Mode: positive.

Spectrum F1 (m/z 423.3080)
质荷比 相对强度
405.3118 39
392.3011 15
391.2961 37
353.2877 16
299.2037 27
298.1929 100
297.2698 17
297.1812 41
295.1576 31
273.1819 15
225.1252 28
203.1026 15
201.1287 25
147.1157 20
Unknown. Elutes at 8.4 min.

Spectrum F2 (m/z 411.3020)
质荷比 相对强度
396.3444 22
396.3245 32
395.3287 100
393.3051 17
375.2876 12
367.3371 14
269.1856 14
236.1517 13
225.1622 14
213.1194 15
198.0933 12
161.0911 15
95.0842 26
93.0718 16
Unassigned. Elutes at 8.3 min.

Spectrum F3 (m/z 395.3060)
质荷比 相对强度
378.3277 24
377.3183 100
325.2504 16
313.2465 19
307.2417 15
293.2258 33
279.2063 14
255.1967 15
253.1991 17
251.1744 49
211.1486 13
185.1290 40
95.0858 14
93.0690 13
Fragments with one fitting formula: 95.0858 C7H11+. Elutes at 8.3 min.

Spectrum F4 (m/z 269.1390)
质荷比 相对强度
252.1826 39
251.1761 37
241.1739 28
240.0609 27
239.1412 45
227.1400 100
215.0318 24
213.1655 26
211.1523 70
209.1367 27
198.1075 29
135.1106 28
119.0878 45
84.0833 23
No confident match or formula. Elutes at 8.3 min.

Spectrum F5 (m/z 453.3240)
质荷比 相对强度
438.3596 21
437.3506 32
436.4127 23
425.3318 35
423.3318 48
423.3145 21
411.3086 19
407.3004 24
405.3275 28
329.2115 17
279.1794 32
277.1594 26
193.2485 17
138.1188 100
Precursor loses CH2O to 423.3145. Elutes at 8.4 min.

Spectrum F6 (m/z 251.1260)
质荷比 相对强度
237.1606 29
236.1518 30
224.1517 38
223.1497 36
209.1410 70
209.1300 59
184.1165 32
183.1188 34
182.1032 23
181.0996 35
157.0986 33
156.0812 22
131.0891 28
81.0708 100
Best ion formula, uncertain: C12H20NaO4+. Elutes at 8.1 min.

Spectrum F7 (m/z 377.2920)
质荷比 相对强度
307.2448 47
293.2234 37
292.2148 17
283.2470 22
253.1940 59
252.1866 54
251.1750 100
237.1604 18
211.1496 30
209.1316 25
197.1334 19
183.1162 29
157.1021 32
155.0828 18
Fragments with one fitting formula: 157.1021 C12H13+. Elutes at 8.3 min.

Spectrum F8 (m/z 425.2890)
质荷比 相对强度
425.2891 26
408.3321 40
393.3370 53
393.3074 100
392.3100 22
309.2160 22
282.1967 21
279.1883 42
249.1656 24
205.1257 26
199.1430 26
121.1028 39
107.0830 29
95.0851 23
Fragments with one fitting formula: 95.0851 C7H11+. Elutes at 8.4 min.

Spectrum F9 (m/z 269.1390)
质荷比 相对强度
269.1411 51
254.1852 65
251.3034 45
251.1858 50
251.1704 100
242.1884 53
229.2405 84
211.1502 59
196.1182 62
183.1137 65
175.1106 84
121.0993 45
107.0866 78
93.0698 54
Precursor loses C6H10O5 to 107.0866. Fragments with one fitting formula: 93.0698 C7H9+. Elutes at 8.3 min.

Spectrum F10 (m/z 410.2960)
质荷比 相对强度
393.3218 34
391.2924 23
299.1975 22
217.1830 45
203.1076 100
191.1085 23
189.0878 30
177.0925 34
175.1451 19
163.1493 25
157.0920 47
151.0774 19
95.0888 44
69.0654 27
Unknown. Elutes at 8.5 min.

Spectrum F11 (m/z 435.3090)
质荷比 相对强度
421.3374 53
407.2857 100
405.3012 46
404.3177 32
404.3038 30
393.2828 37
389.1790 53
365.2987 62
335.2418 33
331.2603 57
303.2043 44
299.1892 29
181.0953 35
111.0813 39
Fragments with one fitting formula: 111.0813 C7H11O+. Elutes at 8.4 min.

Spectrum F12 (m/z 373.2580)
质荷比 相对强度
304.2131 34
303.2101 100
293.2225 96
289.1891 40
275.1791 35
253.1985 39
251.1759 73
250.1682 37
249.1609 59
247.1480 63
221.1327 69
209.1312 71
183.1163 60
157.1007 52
Not annotated. Elutes at 8.5 min.

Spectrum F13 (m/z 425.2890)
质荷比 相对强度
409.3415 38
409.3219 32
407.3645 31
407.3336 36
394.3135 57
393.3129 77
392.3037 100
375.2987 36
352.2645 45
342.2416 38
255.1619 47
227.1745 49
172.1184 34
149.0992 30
Unknown. Elutes at 8.4 min.

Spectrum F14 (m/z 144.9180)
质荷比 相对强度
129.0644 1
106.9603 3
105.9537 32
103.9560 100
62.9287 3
Likely inorganic or metal-containing ion. (p = 0.80). Elutes at 8.5 min.

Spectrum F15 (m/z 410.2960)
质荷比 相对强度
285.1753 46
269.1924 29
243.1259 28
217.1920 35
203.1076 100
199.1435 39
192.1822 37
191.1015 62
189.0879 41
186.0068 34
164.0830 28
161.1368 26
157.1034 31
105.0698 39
Fragments with one fitting formula: 105.0698 C8H9+. Elutes at 8.5 min.

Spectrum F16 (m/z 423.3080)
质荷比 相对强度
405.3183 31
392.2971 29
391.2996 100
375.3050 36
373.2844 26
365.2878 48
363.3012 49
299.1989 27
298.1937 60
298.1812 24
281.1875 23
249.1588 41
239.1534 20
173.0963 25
Precursor loses CH4S to 375.3050. Elutes at 8.4 min.

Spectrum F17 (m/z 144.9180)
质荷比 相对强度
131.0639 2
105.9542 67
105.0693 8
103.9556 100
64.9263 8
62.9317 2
Likely inorganic or metal-containing ion. (p = 0.80). Elutes at 8.5 min.

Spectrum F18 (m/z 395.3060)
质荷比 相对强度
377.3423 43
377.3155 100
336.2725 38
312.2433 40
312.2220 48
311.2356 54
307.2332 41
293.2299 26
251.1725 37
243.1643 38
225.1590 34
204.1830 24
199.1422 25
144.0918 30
No annotation. Elutes at 8.3 min.

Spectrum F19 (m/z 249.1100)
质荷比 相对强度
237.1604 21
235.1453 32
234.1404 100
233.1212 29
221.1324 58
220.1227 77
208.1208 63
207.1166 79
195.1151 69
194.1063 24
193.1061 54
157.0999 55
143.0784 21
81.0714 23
Unassigned. Elutes at 8.5 min.

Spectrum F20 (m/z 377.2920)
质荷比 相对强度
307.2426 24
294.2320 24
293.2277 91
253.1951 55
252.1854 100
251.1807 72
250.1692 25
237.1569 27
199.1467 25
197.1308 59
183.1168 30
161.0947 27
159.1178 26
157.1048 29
Fragments with one fitting formula: 159.1178 C12H15+. Elutes at 8.3 min.

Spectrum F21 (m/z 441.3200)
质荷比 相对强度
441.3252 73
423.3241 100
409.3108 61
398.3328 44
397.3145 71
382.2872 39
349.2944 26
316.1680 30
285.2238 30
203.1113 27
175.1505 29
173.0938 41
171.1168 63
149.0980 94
Fragments with one fitting formula: 171.1168 C13H15+. Elutes at 8.4 min.

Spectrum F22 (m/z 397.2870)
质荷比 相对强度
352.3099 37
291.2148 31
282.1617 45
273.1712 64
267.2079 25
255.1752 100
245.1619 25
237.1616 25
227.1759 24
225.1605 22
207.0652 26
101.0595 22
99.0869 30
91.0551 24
Fragments with one fitting formula: 91.0551 C7H7+. Often a marker: 91.0551 (benzyl or tropylium); isomers are possible. Elutes at 8.4 min.

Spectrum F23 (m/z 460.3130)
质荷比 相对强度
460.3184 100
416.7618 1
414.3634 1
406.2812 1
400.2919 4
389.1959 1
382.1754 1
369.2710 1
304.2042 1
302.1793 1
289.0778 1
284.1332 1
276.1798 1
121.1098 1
Precursor loses 3 H2O to 406.2812, C2H4O2 to 400.2919. Elutes at 8.4 min.

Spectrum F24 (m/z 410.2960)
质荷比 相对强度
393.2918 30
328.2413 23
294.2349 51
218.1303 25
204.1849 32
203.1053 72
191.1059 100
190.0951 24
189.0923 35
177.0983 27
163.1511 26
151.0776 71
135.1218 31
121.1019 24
Fragments with one fitting formula: 121.1019 C9H13+. Elutes at 8.5 min.

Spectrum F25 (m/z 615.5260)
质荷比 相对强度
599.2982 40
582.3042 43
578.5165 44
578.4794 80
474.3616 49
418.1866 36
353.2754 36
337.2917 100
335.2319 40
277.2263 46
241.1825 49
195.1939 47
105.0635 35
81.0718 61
Not annotated. Elutes at 8.3 min.

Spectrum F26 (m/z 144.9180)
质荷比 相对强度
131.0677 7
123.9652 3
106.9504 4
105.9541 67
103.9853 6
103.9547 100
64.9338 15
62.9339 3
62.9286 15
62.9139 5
Likely inorganic or metal-containing ion. (p = 0.80). Elutes at 8.5 min.

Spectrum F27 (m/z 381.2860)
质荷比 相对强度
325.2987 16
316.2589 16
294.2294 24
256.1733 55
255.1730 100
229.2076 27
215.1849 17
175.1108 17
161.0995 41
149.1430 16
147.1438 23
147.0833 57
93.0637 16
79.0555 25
No annotation. Elutes at 8.3 min.

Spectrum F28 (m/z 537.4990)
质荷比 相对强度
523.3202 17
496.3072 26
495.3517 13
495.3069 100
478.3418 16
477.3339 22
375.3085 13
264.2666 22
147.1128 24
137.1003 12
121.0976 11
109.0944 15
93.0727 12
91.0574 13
Fragments with one fitting formula: 147.1128 C6H15N2O2+, 121.0976 C4H13N2O2+. Elutes at 8.3 min.

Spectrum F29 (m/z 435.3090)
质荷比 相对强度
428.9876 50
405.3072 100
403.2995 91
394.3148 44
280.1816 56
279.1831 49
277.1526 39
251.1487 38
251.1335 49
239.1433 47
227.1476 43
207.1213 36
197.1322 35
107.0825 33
Unassigned. Elutes at 8.4 min.

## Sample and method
Organism or sample type: Lecanicillium psalliotae
Instrument: Xevo TQ MS
Run details: strain: H35; medium: brown rice
Data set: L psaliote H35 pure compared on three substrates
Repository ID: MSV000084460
